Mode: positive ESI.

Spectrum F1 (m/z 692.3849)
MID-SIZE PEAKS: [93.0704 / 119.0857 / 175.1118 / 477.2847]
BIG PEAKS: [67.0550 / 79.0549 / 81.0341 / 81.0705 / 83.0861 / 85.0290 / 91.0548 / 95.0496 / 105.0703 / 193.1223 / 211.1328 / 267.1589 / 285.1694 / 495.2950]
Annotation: A weak lead: MGDG 24:4;O4, C33H54O14, [M+NH4]+. Energy setting: 27.5.
Peak assignments: 67.0550 C5H7+; 79.0549 C6H7+; 81.0341 C5H5O+; 81.0705 C6H9+; 83.0861 C6H11+; 85.0290 C4H5O2+; 91.0548 C7H7+; 93.0704 C7H9+; 95.0496 C6H7O+; 105.0703 C8H9+; 119.0857 C9H11+; 175.1118 C12H15O+; 193.1223 C12H17O2+; 211.1328 C12H19O3+; 267.1589 C15H23O4+; 285.1694 C15H25O5+; 495.2950 C27H43O8+

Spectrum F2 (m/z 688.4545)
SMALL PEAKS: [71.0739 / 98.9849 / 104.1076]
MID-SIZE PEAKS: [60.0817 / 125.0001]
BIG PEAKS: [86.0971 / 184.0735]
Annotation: Best ion formula, uncertain: C36H67NO9P+. Class: Glycerophospholipids. Energy setting: 27.5.
Peak assignments: 60.0817 C3H10N+; 86.0971 C5H12N+; 125.0001 C2H6O4P+; 184.0735 C5H15NO4P+

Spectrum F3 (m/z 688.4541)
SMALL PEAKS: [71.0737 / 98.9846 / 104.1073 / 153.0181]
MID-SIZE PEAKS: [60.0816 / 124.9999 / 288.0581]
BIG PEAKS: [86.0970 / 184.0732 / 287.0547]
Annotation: Best ion formula, uncertain: C36H67NO9P+. Class: Glycerophospholipids. Energy setting: 27.5.
Peak assignments: 60.0816 C3H10N+; 86.0970 C5H12N+; 124.9999 C2H6O4P+; 184.0732 C5H15NO4P+; 287.0547 C15H11O6+

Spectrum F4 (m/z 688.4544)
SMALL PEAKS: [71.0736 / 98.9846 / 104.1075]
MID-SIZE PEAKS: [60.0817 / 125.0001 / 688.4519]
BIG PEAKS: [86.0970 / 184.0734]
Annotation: Best ion formula, uncertain: C36H67NO9P+. Class: Glycerophospholipids. Energy setting: 27.5.
Peak assignments: 60.0817 C3H10N+; 86.0970 C5H12N+; 125.0001 C2H6O4P+; 184.0734 C5H15NO4P+; 688.4519 C36H67NO9P+ precursor

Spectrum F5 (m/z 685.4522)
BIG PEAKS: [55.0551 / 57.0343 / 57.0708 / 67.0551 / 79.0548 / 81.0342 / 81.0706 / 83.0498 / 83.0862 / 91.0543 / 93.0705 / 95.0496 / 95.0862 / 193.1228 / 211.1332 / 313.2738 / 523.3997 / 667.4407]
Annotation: Best ion formula, uncertain: C37H65O11+. Energy setting: 27.5.
Peak assignments: 55.0551 C4H7+; 57.0343 C3H5O+; 57.0708 C4H9+; 67.0551 C5H7+; 79.0548 C6H7+; 81.0342 C5H5O+; 81.0706 C6H9+; 83.0498 C5H7O+; 83.0862 C6H11+; 91.0543 C7H7+; 93.0705 C7H9+; 95.0496 C6H7O+; 95.0862 C7H11+; 193.1228 C12H17O2+; 211.1332 C12H19O3+; 313.2738 C19H37O3+; 523.3997 C31H55O6+

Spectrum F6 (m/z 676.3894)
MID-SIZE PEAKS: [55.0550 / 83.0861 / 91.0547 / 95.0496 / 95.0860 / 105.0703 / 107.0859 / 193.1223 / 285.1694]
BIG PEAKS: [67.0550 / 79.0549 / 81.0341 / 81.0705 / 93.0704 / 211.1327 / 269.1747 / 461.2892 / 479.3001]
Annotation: Ion C33H58NO13+, likely [M+NH4]+ of C33H54O13; structure open. Energy setting: 27.5.
Peak assignments: 55.0550 C4H7+; 67.0550 C5H7+; 79.0549 C6H7+; 81.0341 C5H5O+; 81.0705 C6H9+; 83.0861 C6H11+; 91.0547 C7H7+; 93.0704 C7H9+; 95.0496 C6H7O+; 95.0860 C7H11+; 105.0703 C8H9+; 107.0859 C8H11+; 193.1223 C12H17O2+; 211.1327 C12H19O3+; 269.1747 C15H25O4+; 285.1694 C15H25O5+; 479.3001 C27H43O7+

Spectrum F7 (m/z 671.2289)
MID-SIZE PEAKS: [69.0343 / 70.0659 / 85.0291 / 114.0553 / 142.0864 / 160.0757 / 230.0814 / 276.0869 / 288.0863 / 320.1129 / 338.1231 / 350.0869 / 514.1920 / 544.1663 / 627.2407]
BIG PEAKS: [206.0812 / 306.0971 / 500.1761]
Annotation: Tentative formulas, best first: C29H39N2O16+ 0.74. Under C29H39N2O16+: fragment formulas: 627.2407 C28H39N2O14+, 544.1663 C23H30NO14+, 514.1920 C23H32NO12+, 500.1761 C22H30NO12+, 350.0869 C16H16NO8+, 338.1231 C16H20NO7+, 320.1129 C16H18NO6+, 306.0971 C15H16NO6+, 288.0863 C15H14NO5+, 276.0869 C14H14NO5+, 230.0814 C13H12NO3+, 206.0812 C11H12NO3+, 160.0757 C10H10NO+, 142.0864 C7H12NO2+, 114.0553 C5H8NO2+, 85.0291 C4H5O2+, 70.0659 C4H8N+, 69.0343 C4H5O+. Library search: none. Energy setting: 27.5.

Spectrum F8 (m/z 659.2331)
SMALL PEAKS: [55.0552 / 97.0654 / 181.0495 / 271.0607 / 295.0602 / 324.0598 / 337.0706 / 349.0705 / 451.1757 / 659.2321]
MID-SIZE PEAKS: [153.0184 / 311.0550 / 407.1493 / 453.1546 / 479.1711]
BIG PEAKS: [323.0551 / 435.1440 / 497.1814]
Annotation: Ion C33H39O14+, likely [M+H]+ of C33H38O14; structure open. Energy setting: 27.5.
Peak assignments: 153.0184 C7H5O4+; 311.0550 C17H11O6+; 323.0551 C18H11O6+; 407.1493 C24H23O6+; 435.1440 C25H23O7+; 453.1546 C25H25O8+; 479.1711 C27H27O8+; 497.1814 C27H29O9+; 659.2321 C33H39O14+ precursor

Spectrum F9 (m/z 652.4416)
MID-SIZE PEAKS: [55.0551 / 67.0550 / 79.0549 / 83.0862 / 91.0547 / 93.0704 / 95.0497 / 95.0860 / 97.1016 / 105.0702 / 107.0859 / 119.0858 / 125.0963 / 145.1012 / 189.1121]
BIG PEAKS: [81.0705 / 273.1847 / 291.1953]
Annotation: Ion C36H62NO9+, likely [M+NH4]+ of C36H58O9; structure open. Energy setting: 27.5.
Peak assignments: 55.0551 C4H7+; 67.0550 C5H7+; 79.0549 C6H7+; 81.0705 C6H9+; 83.0862 C6H11+; 91.0547 C7H7+; 93.0704 C7H9+; 95.0497 C6H7O+; 95.0860 C7H11+; 97.1016 C7H13+; 105.0702 C8H9+; 107.0859 C8H11+; 119.0858 C9H11+; 125.0963 C8H13O+; 145.1012 C11H13+; 189.1121 C9H17O4+; 273.1847 C18H25O2+; 291.1953 C18H27O3+

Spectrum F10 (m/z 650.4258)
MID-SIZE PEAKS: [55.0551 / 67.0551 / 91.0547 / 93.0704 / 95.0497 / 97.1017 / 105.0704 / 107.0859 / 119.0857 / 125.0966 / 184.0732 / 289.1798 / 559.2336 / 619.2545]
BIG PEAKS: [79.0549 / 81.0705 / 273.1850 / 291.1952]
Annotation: Ion C36H60NO9+, likely [M+NH4]+ of C36H56O9; structure open. Energy setting: 27.5.
Peak assignments: 55.0551 C4H7+; 67.0551 C5H7+; 79.0549 C6H7+; 81.0705 C6H9+; 91.0547 C7H7+; 93.0704 C7H9+; 95.0497 C6H7O+; 97.1017 C7H13+; 105.0704 C8H9+; 107.0859 C8H11+; 119.0857 C9H11+; 125.0966 C8H13O+; 184.0732 C9H12O4+•; 273.1850 C18H25O2+; 289.1798 C18H25O3+; 291.1952 C18H27O3+

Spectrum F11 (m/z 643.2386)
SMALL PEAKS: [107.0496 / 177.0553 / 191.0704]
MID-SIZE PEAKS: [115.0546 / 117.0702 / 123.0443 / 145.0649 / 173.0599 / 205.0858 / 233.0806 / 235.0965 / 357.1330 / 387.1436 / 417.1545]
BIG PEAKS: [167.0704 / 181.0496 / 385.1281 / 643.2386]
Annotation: Ion C33H39O13+, likely [M+H]+ of C33H38O13; structure open. Class: Furanoid lignans. Energy setting: 27.5.
Peak assignments: 107.0496 C7H7O+; 115.0546 C9H7+; 117.0702 C9H9+; 123.0443 C7H7O2+; 145.0649 C10H9O+; 167.0704 C9H11O3+; 173.0599 C11H9O2+; 177.0553 C10H9O3+; 181.0496 C9H9O4+; 191.0704 C11H11O3+; 205.0858 C12H13O3+; 233.0806 C13H13O4+; 235.0965 C13H15O4+; 357.1330 C20H21O6+; 385.1281 C21H21O7+; 387.1436 C21H23O7+; 417.1545 C22H25O8+; 643.2386 C33H39O13+ precursor

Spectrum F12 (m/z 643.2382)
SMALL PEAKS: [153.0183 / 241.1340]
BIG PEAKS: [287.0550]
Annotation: Tentative formulas, best first: C33H39O13+ 0.88. Top candidate: [M+H]+ of C33H38O13. Under C33H39O13+: fragments: 287.0550 C15H11O6+, 153.0183 C7H5O4+. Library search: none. Energy setting: 27.5.

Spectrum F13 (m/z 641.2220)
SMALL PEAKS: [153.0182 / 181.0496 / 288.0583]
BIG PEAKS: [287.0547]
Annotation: Tentative formulas, best first: C33H37O13+ 0.63. Top candidate: [M+H]+ of C33H36O13. Under C33H37O13+: main product ions: 287.0547 C15H11O6+, 153.0182 C7H5O4+. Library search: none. Energy setting: 27.5.

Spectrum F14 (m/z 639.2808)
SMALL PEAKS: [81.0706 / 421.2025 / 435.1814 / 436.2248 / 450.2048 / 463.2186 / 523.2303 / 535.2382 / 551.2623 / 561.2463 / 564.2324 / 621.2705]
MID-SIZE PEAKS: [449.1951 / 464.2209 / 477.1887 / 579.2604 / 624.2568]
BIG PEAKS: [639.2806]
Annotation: Ion C36H39N4O7+, likely [M+H]+ of C36H38N4O7; structure open. Class: Tetrapyrroles and derivatives. Energy setting: 27.5.
Peak assignments: 81.0706 C6H9+; 436.2248 C25H30N3O4+; 449.1951 C25H27N3O5+•; 535.2382 C34H33NO5+•; 561.2463 C31H35N3O7+•; 579.2604 C34H35N4O5+ loss of C2H4O2; 621.2705 C36H37N4O6+ loss of H2O; 639.2806 C36H39N4O7+ precursor

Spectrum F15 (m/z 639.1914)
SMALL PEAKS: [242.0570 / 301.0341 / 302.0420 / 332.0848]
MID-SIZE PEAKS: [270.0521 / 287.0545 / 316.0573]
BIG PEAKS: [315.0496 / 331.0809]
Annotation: [M+H]+ of C29H34O16; a weak lead is Tricin 7-rutinoside, COc1cc(-c2cc(=O)c3c(O)cc(OC4OC(COC5OC(C)C(O)C(O)C5O)C(O)C(O)C4O)cc3o2)cc(OC)c1O or something close to it. Class: Flavonoids. Energy setting: 27.5.
Peak assignments: 270.0521 C15H10O5+•; 315.0496 C16H11O7+; 331.0809 C17H15O7+
Ranked candidates for C29H34O16 [M+H]+: Tricin 7-rutinoside, COc1cc(-c2cc(=O)c3c(O)cc(OC4OC(COC5OC(C)C(O)C(O)C5O)C(O)C(O)C4O)cc3o2)cc(OC)c1O (0.34); none of these (0.66)

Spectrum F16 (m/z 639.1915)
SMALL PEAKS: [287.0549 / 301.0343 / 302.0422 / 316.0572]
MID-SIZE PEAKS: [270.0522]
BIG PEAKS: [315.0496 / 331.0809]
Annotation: [M+H]+ of C29H34O16; a weak lead is Tricin 7-rutinoside, COc1cc(-c2cc(=O)c3c(O)cc(OC4OC(COC5OC(C)C(O)C(O)C5O)C(O)C(O)C4O)cc3o2)cc(OC)c1O or something close to it. Class: Flavonoids. Energy setting: 27.5.
Peak assignments: 315.0496 C16H11O7+; 331.0809 C17H15O7+
Ranked candidates for C29H34O16 [M+H]+: Tricin 7-rutinoside, COc1cc(-c2cc(=O)c3c(O)cc(OC4OC(COC5OC(C)C(O)C(O)C5O)C(O)C(O)C4O)cc3o2)cc(OC)c1O (0.34); none of these (0.66)

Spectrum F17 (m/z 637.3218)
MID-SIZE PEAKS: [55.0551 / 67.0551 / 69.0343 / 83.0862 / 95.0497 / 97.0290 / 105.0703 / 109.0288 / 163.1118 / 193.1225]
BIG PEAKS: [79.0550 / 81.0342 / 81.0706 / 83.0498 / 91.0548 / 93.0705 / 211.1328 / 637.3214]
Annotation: Best ion formula, uncertain: C33H49O12+. Energy setting: 27.5.
Peak assignments: 55.0551 C4H7+; 67.0551 C5H7+; 69.0343 C4H5O+; 79.0550 C6H7+; 81.0342 C5H5O+; 81.0706 C6H9+; 83.0498 C5H7O+; 83.0862 C6H11+; 91.0548 C7H7+; 93.0705 C7H9+; 95.0497 C6H7O+; 97.0290 C5H5O2+; 105.0703 C8H9+; 109.0288 C6H5O2+; 163.1118 C11H15O+; 193.1225 C12H17O2+; 211.1328 C12H19O3+; 637.3214 C33H49O12+ precursor

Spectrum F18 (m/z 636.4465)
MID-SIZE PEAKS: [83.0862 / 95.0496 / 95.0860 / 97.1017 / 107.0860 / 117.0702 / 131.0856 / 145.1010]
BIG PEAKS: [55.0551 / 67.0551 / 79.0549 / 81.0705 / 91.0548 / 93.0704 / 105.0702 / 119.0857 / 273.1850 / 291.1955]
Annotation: Ion C36H62NO8+, likely [M+NH4]+ of C36H58O8; structure open. Energy setting: 27.5.
Peak assignments: 55.0551 C4H7+; 67.0551 C5H7+; 79.0549 C6H7+; 81.0705 C6H9+; 83.0862 C6H11+; 91.0548 C7H7+; 93.0704 C7H9+; 95.0496 C6H7O+; 95.0860 C7H11+; 97.1017 C7H13+; 105.0702 C8H9+; 107.0860 C8H11+; 117.0702 C9H9+; 119.0857 C9H11+; 131.0856 C10H11+; 145.1010 C11H13+; 273.1850 C18H25O2+; 291.1955 C18H27O3+

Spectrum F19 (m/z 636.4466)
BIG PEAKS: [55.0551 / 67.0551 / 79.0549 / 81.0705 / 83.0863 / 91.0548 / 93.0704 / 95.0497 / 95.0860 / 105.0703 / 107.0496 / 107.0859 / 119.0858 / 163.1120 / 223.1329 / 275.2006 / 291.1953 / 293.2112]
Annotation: Ion C36H62NO8+, likely [M+NH4]+ of C36H58O8; structure open. Energy setting: 27.5.
Peak assignments: 55.0551 C4H7+; 67.0551 C5H7+; 79.0549 C6H7+; 81.0705 C6H9+; 83.0863 C6H11+; 91.0548 C7H7+; 93.0704 C7H9+; 95.0497 C6H7O+; 95.0860 C7H11+; 105.0703 C8H9+; 107.0496 C7H7O+; 107.0859 C8H11+; 119.0858 C9H11+; 163.1120 C11H15O+; 223.1329 C13H19O3+; 275.2006 C18H27O2+; 291.1953 C18H27O3+; 293.2112 C18H29O3+

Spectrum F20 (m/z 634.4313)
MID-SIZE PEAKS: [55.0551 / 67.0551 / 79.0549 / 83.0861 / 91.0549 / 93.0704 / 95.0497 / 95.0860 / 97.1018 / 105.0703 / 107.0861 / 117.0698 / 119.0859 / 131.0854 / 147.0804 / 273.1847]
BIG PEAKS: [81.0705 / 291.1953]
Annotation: Ion C36H60NO8+, likely [M+NH4]+ of C36H56O8; structure open. Energy setting: 27.5.
Peak assignments: 55.0551 C4H7+; 67.0551 C5H7+; 79.0549 C6H7+; 81.0705 C6H9+; 83.0861 C6H11+; 91.0549 C7H7+; 93.0704 C7H9+; 95.0497 C6H7O+; 95.0860 C7H11+; 97.1018 C7H13+; 105.0703 C8H9+; 107.0861 C8H11+; 117.0698 C9H9+; 119.0859 C9H11+; 131.0854 C10H11+; 147.0804 C10H11O+; 273.1847 C18H25O2+; 291.1953 C18H27O3+

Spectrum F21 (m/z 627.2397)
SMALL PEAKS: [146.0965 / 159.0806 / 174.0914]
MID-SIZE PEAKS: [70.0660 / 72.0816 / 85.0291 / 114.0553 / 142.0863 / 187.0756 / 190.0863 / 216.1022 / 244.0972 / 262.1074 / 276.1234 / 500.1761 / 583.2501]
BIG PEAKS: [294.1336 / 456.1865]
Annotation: Precursor loses CO2 to 583.2501. Low-mass fragments fit 142.0863 C7H12NO2+, 114.0553 C5H8NO2+. Tentative formulas, best first: C28H39N2O14+ 0.13. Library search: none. Energy setting: 27.5.

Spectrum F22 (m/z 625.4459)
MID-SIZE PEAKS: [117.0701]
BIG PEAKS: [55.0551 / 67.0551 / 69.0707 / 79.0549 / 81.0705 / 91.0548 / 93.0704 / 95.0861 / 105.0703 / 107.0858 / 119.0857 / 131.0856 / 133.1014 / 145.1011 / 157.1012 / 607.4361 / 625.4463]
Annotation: Best ion formula, uncertain: C39H61O6+. Energy setting: 27.5.
Peak assignments: 55.0551 C4H7+; 67.0551 C5H7+; 69.0707 C5H9+; 79.0549 C6H7+; 81.0705 C6H9+; 91.0548 C7H7+; 93.0704 C7H9+; 95.0861 C7H11+; 105.0703 C8H9+; 107.0858 C8H11+; 117.0701 C9H9+; 119.0857 C9H11+; 131.0856 C10H11+; 133.1014 C10H13+; 145.1011 C11H13+; 157.1012 C12H13+; 607.4361 C39H59O5+ loss of H2O; 625.4463 C39H61O6+ precursor

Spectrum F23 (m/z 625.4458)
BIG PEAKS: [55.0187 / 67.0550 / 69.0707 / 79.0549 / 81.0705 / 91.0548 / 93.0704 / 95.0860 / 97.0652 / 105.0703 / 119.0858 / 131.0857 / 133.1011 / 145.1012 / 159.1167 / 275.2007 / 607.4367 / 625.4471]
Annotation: Best ion formula, uncertain: C39H61O6+. Energy setting: 27.5.
Peak assignments: 55.0187 C3H3O+; 67.0550 C5H7+; 69.0707 C5H9+; 79.0549 C6H7+; 81.0705 C6H9+; 91.0548 C7H7+; 93.0704 C7H9+; 95.0860 C7H11+; 97.0652 C6H9O+; 105.0703 C8H9+; 119.0858 C9H11+; 131.0857 C10H11+; 133.1011 C10H13+; 145.1012 C11H13+; 159.1167 C12H15+; 275.2007 C18H27O2+; 607.4367 C39H59O5+ loss of H2O; 625.4471 C39H61O6+ precursor

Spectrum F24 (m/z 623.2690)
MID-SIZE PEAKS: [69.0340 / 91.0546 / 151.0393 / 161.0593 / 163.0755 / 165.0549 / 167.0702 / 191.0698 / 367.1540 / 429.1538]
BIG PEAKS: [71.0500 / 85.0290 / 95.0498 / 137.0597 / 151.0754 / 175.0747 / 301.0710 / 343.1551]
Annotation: Low-mass fragments fit 95.0498 C6H7O+, 91.0546 C7H7+, 85.0290 C4H5O2+, 69.0340 C4H5O+. Often a marker: 91.0546 (benzyl or tropylium); isomers are possible. No confident formula. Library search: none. Energy setting: 27.5.

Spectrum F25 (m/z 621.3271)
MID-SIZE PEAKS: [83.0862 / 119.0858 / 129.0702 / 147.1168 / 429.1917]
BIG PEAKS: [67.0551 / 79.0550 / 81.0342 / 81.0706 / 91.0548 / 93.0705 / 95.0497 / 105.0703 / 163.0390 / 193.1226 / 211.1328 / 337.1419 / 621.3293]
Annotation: Best ion formula, uncertain: C33H49O11+. Energy setting: 27.5.
Peak assignments: 67.0551 C5H7+; 79.0550 C6H7+; 81.0342 C5H5O+; 81.0706 C6H9+; 83.0862 C6H11+; 91.0548 C7H7+; 93.0705 C7H9+; 95.0497 C6H7O+; 105.0703 C8H9+; 119.0858 C9H11+; 129.0702 C10H9+; 147.1168 C11H15+; 163.0390 C9H7O3+; 193.1226 C12H17O2+; 211.1328 C12H19O3+; 429.1917 C24H29O7+; 621.3293 C33H49O11+ precursor

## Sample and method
Study organism: Lonicera japonica
Acquired on: Q Exactive
Title: Reference metabolome of Lonicera japonica, several tissues, redundant spectra removed
